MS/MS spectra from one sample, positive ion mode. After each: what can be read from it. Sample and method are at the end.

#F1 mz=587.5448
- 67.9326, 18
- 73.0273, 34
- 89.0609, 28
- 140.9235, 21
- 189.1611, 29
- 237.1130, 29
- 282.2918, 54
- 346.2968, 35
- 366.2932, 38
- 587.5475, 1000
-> The ion is C36H72N2NaO2+. This ion alone may not settle the call. RT = 4.7 min

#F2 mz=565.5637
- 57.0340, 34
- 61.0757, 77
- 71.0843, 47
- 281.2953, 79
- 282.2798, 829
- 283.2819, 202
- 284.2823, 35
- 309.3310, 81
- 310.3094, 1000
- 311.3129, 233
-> [M+H]+ of C36H72N2O2; probably N-[2-(hexadecanoylamino)ethyl]octadecanamide, CCCCCCCCCCCCCCCCCC(=O)NCCNC(=O)CCCCCCCCCCCCCCC or a near isomer. RT = 4.8 min.
Annotated peaks: 61.0757 = C2H9N2+; 71.0843 = C5H11+; 281.2953 = C18H37N2+; 282.2798 = C18H36NO+; 310.3094 = C20H40NO+
Structure candidates for C36H72N2O2 [M+H]+, most likely first: N-[2-(hexadecanoylamino)ethyl]octadecanamide, CCCCCCCCCCCCCCCCCC(=O)NCCNC(=O)CCCCCCCCCCCCCCC, p=0.72; not listed, p=0.28

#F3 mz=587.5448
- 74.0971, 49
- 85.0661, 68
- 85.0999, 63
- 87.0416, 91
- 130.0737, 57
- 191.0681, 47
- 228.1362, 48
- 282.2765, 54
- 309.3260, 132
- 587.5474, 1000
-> The ion is C36H72N2NaO2+. This ion alone may not settle the call. RT = 4.9 min

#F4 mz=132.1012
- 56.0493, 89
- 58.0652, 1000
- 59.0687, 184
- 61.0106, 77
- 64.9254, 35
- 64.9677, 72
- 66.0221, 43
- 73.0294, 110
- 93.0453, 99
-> The ion is C6H14NO2+. A better scan would help confirm this. RT = 4.6 min.
Annotated peaks: 56.0493 = C3H6N+ loss of C3H8O2; 58.0652 = C3H8N+ loss of C3H6O2; 73.0294 = C3H5O2+ loss of C3H9N
Structure candidates, most likely first: Beta-alanine betaine, C[N+](C)(C)CCC(=O)[O-] as [M]+, p=0.23; Alanine betaine, CC(C(=O)[O-])[N+](C)(C)C as [M+H]+, p=0.06; (3-hydroxy-2-oxopropyl)-trimethylazanium, C[N+](C)(C)CC(=O)CO as [M]+, p=0.05; (2-methoxy-2-oxoethyl)-trimethylazanium, COC(=O)C[N+](C)(C)C as [M]+, p=0.04; not listed, p=0.62

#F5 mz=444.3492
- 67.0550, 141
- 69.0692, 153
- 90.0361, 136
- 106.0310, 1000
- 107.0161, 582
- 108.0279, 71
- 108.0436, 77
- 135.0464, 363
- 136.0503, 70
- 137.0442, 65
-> Ranked ion formulas (unconfirmed): C25H50NO3S+ (79% of fragment height). Top candidate: [M+H]+ of C25H49NO3S. If C25H50NO3S+: main product ions: 135.0464 C5H11O2S+, 108.0436 C6H6NO+, 107.0161 C3H7O2S+, 106.0310 C3H8NOS+, 90.0361 C3H8NS+, 69.0692 C5H9+, 67.0550 C5H7+. RT = 4.4 min

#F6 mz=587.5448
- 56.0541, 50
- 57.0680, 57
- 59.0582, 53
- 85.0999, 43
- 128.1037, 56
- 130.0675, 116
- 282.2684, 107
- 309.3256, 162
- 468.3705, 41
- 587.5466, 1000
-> The ion is C36H72N2NaO2+. This ion alone may not settle the call. RT = 4.8 min

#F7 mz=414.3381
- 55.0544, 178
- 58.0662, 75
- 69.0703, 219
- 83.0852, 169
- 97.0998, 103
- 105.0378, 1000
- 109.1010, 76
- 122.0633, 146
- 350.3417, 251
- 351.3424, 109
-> Fragments with one fitting formula: 109.1010 C8H13+, 97.0998 C7H13+, 83.0852 C6H11+, 69.0703 C5H9+, 58.0662 C3H8N+, 55.0544 C4H7+. Ranked ion formulas (unconfirmed): C24H48NO2S+ (85% of fragment height). RT = 4.5 min

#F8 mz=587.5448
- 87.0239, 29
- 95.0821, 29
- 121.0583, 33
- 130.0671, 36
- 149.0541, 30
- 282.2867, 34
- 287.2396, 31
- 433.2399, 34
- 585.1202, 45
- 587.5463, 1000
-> The ion is C36H72N2NaO2+. This ion alone may not settle the call. RT = 4.7 min

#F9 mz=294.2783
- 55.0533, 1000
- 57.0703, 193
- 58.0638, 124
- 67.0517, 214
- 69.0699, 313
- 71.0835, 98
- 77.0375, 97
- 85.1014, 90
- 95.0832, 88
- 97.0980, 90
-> Ion formula probably C19H36NO+. RT = 4.4 min.
Annotated peaks: 55.0533 = C4H7+; 57.0703 = C4H9+; 58.0638 = C3H8N+; 69.0699 = C5H9+; 77.0375 = C6H5+; 85.1014 = C6H13+
Structure candidates for C19H35NO [M+H]+, most likely first: CCCCCCC1CCC2CCCCC23CCC(CO)N13, p=0.13; 1-isocyanatooctadec-1-ene, CCCCCCCCCCCCCCCCC=CN=C=O, p=0.06; not listed, p=0.81

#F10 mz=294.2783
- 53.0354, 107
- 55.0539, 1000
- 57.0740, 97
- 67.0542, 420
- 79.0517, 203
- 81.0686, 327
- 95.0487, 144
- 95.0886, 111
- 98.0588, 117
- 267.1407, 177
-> Ion formula probably C19H36NO+. RT = 4.5 min.
Annotated peaks: 55.0539 = C4H7+; 67.0542 = C5H7+; 81.0686 = C6H9+; 95.0487 = C6H7O+; 98.0588 = C5H8NO+

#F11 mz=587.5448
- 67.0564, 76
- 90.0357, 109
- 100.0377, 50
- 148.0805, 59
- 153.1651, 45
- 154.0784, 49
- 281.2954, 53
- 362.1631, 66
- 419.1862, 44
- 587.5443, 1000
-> The ion is C36H72N2NaO2+. This ion alone may not settle the call. RT = 4.8 min

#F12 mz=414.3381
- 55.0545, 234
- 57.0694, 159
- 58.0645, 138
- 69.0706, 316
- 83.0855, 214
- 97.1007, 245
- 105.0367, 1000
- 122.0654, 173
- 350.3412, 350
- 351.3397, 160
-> Fragments with one fitting formula: 97.1007 C7H13+, 83.0855 C6H11+, 69.0706 C5H9+, 58.0645 C3H8N+, 57.0694 C4H9+, 55.0545 C4H7+. Ranked ion formulas (unconfirmed): C24H48NO2S+ (73% of fragment height). RT = 4.5 min

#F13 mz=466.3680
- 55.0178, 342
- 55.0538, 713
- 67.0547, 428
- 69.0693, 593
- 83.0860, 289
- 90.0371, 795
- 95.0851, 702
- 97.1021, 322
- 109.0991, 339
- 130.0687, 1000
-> Fragments with one fitting formula: 97.1021 C7H13+, 83.0860 C6H11+, 69.0693 C5H9+, 67.0547 C5H7+, 55.0538 C4H7+, 55.0178 C3H3O+. RT = 4.6 min

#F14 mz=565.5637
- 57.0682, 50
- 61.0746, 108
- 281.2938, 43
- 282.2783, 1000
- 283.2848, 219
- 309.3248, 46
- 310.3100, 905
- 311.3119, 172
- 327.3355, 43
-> [M+H]+ of C36H72N2O2; probably N-[2-(hexadecanoylamino)ethyl]octadecanamide, CCCCCCCCCCCCCCCCCC(=O)NCCNC(=O)CCCCCCCCCCCCCCC or a near isomer. RT = 4.7 min.
Annotated peaks: 61.0746 = C2H9N2+; 281.2938 = C18H37N2+; 282.2783 = C18H36NO+; 309.3248 = C20H41N2+; 310.3100 = C20H40NO+; 327.3355 = C20H43N2O+
Structure candidates for C36H72N2O2 [M+H]+, most likely first: N-[2-(hexadecanoylamino)ethyl]octadecanamide, CCCCCCCCCCCCCCCCCC(=O)NCCNC(=O)CCCCCCCCCCCCCCC, p=0.71; not listed, p=0.29

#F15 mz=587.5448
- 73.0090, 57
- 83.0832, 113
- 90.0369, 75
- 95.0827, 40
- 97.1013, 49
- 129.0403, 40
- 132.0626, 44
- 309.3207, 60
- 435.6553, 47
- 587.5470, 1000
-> The ion is C36H72N2NaO2+. This ion alone may not settle the call. RT = 4.8 min

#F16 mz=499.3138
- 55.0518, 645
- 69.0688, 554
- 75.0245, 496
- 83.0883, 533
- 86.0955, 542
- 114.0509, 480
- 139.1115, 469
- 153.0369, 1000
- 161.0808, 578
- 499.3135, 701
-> Fragments with one fitting formula: 86.0955 C5H12N+, 69.0688 C5H9+. Possible markers: 86.0955 (leucine or isoleucine immonium). RT = 4.3 min

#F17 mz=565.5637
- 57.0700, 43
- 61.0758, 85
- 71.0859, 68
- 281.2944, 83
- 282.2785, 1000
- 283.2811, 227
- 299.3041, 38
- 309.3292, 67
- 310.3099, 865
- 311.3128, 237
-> [M+H]+ of C36H72N2O2; probably N-[2-(hexadecanoylamino)ethyl]octadecanamide, CCCCCCCCCCCCCCCCCC(=O)NCCNC(=O)CCCCCCCCCCCCCCC or a near isomer. RT = 4.7 min.
Annotated peaks: 57.0700 = C4H9+; 61.0758 = C2H9N2+; 71.0859 = C5H11+; 281.2944 = C18H37N2+; 282.2785 = C18H36NO+; 310.3099 = C20H40NO+
Structure candidates for C36H72N2O2 [M+H]+, most likely first: N-[2-(hexadecanoylamino)ethyl]octadecanamide, CCCCCCCCCCCCCCCCCC(=O)NCCNC(=O)CCCCCCCCCCCCCCC, p=0.72; not listed, p=0.28

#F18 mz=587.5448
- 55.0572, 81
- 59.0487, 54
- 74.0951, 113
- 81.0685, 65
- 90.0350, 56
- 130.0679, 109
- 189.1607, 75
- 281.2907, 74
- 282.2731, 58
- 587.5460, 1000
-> The ion is C36H72N2NaO2+. This ion alone may not settle the call. RT = 4.8 min

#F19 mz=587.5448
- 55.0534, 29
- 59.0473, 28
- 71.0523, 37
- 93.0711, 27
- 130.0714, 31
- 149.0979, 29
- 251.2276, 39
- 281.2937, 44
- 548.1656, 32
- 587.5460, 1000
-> The ion is C36H72N2NaO2+. This ion alone may not settle the call. RT = 4.7 min

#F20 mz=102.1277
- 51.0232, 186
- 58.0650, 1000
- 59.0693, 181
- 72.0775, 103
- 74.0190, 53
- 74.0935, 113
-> Tentatively Triethylamine, CCN(CC)CC (C6H15N, [M+H]+). Likely class: Organonitrogen compounds. RT = 4.5 min.
Annotated peaks: 58.0650 = C3H8N+ loss of C3H8
Structure candidates for C6H15N [M+H]+, most likely first: Triethylamine, CCN(CC)CC, p=0.60; not listed, p=0.40

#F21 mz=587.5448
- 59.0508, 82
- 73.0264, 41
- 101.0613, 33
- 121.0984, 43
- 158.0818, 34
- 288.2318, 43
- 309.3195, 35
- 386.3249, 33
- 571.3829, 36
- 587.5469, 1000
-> The ion is C36H72N2NaO2+. This ion alone may not settle the call. RT = 4.7 min

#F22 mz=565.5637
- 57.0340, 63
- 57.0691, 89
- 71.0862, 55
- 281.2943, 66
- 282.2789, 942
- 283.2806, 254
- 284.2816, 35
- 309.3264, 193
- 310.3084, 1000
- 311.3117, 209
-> [M+H]+ of C36H72N2O2; probably N-[2-(hexadecanoylamino)ethyl]octadecanamide, CCCCCCCCCCCCCCCCCC(=O)NCCNC(=O)CCCCCCCCCCCCCCC or a near isomer. RT = 4.8 min.
Annotated peaks: 57.0340 = C3H5O+; 57.0691 = C4H9+; 71.0862 = C5H11+; 281.2943 = C18H37N2+; 282.2789 = C18H36NO+; 309.3264 = C20H41N2+; 310.3084 = C20H40NO+
Structure candidates for C36H72N2O2 [M+H]+, most likely first: N-[2-(hexadecanoylamino)ethyl]octadecanamide, CCCCCCCCCCCCCCCCCC(=O)NCCNC(=O)CCCCCCCCCCCCCCC, p=0.72; not listed, p=0.28

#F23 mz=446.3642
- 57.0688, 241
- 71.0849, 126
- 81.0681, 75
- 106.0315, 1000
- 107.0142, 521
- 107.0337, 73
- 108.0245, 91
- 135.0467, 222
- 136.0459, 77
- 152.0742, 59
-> Fragments with one fitting formula: 71.0849 C5H11+, 57.0688 C4H9+. RT = 4.6 min

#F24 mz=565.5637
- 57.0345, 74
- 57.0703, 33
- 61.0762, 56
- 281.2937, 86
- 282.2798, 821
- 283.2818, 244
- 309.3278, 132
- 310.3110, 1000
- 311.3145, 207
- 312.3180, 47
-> [M+H]+ of C36H72N2O2; probably N-[2-(hexadecanoylamino)ethyl]octadecanamide, CCCCCCCCCCCCCCCCCC(=O)NCCNC(=O)CCCCCCCCCCCCCCC or a near isomer. RT = 4.7 min.
Annotated peaks: 57.0345 = C3H5O+; 61.0762 = C2H9N2+; 281.2937 = C18H37N2+; 282.2798 = C18H36NO+; 309.3278 = C20H41N2+; 310.3110 = C20H40NO+
Structure candidates for C36H72N2O2 [M+H]+, most likely first: N-[2-(hexadecanoylamino)ethyl]octadecanamide, CCCCCCCCCCCCCCCCCC(=O)NCCNC(=O)CCCCCCCCCCCCCCC, p=0.71; not listed, p=0.29

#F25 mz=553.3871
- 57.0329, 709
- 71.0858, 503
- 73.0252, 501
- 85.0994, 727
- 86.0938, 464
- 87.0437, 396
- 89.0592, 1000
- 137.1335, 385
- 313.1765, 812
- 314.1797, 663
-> Ion formula probably C30H58NaO5S+. A better scan would help confirm this. RT = 4.9 min

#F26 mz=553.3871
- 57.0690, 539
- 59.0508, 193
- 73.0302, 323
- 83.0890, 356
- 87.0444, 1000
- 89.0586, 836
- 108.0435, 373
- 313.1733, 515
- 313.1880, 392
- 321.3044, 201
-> Ion formula probably C30H58NaO5S+. A better scan would help confirm this. RT = 5.0 min

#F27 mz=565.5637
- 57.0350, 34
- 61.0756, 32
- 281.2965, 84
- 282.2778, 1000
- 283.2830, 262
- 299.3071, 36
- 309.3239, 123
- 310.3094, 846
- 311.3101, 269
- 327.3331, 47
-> [M+H]+ of C36H72N2O2; probably N-[2-(hexadecanoylamino)ethyl]octadecanamide, CCCCCCCCCCCCCCCCCC(=O)NCCNC(=O)CCCCCCCCCCCCCCC or a near isomer. RT = 4.7 min.
Annotated peaks: 281.2965 = C18H37N2+; 282.2778 = C18H36NO+; 309.3239 = C20H41N2+; 310.3094 = C20H40NO+
Structure candidates for C36H72N2O2 [M+H]+, most likely first: N-[2-(hexadecanoylamino)ethyl]octadecanamide, CCCCCCCCCCCCCCCCCC(=O)NCCNC(=O)CCCCCCCCCCCCCCC, p=0.72; not listed, p=0.28

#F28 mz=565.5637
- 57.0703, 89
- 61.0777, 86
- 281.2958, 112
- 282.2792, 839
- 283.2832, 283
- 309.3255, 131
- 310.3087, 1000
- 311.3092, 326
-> [M+H]+ of C36H72N2O2; probably N-[2-(hexadecanoylamino)ethyl]octadecanamide, CCCCCCCCCCCCCCCCCC(=O)NCCNC(=O)CCCCCCCCCCCCCCC or a near isomer. RT = 4.8 min.
Annotated peaks: 57.0703 = C4H9+; 281.2958 = C18H37N2+; 282.2792 = C18H36NO+; 309.3255 = C20H41N2+; 310.3087 = C20H40NO+
Structure candidates for C36H72N2O2 [M+H]+, most likely first: N-[2-(hexadecanoylamino)ethyl]octadecanamide, CCCCCCCCCCCCCCCCCC(=O)NCCNC(=O)CCCCCCCCCCCCCCC, p=0.72; not listed, p=0.28

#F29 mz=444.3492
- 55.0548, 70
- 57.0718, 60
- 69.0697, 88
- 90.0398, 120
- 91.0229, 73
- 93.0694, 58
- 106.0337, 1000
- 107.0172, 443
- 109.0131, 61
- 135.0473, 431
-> Fragments with one fitting formula: 69.0697 C5H9+, 55.0548 C4H7+. RT = 4.4 min

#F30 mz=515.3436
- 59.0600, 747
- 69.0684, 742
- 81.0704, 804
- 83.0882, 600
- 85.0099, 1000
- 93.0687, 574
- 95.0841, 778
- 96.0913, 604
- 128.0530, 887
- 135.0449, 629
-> Fragments with one fitting formula: 81.0704 C6H9+, 69.0684 C5H9+, 59.0600 C2H7N2+. RT = 4.5 min

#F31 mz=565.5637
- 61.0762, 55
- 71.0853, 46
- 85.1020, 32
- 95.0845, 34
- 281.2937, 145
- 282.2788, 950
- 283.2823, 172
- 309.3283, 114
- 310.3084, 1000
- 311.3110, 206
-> [M+H]+ of C36H72N2O2; probably N-[2-(hexadecanoylamino)ethyl]octadecanamide, CCCCCCCCCCCCCCCCCC(=O)NCCNC(=O)CCCCCCCCCCCCCCC or a near isomer. RT = 4.7 min.
Annotated peaks: 61.0762 = C2H9N2+; 71.0853 = C5H11+; 281.2937 = C18H37N2+; 282.2788 = C18H36NO+; 309.3283 = C20H41N2+; 310.3084 = C20H40NO+
Structure candidates for C36H72N2O2 [M+H]+, most likely first: N-[2-(hexadecanoylamino)ethyl]octadecanamide, CCCCCCCCCCCCCCCCCC(=O)NCCNC(=O)CCCCCCCCCCCCCCC, p=0.72; not listed, p=0.28

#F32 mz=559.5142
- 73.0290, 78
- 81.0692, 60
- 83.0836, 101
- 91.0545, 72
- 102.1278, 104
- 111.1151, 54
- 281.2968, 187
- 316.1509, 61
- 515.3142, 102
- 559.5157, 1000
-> The ion is C34H68N2NaO2+. This ion alone may not settle the call. RT = 5.0 min

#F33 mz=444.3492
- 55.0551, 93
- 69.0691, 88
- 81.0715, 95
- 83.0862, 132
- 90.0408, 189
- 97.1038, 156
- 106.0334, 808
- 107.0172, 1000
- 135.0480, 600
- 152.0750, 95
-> Ranked ion formulas (unconfirmed): C25H50NO3S+ (72% of fragment height). Top candidate: [M+H]+ of C25H49NO3S. If C25H50NO3S+: main product ions: 152.0750 C5H14NO2S+, 135.0480 C5H11O2S+, 107.0172 C3H7O2S+, 106.0334 C3H8NOS+, 83.0862 C6H11+, 69.0691 C5H9+, 55.0551 C4H7+. RT = 4.4 min

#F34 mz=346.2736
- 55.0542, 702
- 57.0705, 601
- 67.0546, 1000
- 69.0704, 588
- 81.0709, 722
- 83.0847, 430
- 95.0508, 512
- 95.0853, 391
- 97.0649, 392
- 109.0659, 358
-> Ion formula probably C22H36NO2+. RT = 4.3 min.
Annotated peaks: 55.0542 = C4H7+; 57.0705 = C4H9+; 67.0546 = C5H7+; 69.0704 = C5H9+; 81.0709 = C6H9+; 83.0847 = C6H11+; 95.0853 = C7H11+; 97.0649 = C6H9O+; 109.0659 = C7H9O+

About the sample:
Study organism: Marine sponges, algae and tunicates
Study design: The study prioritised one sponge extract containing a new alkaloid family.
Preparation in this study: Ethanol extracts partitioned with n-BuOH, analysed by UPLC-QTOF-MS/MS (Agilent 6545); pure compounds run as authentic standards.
Material: marine sponge n-BuOH extract
Extract: n-BuOH partition of EtOH extract
Method: UPLC-QTOF MS/MS, Agilent 6545
Dataset: Marine Specimens Lab
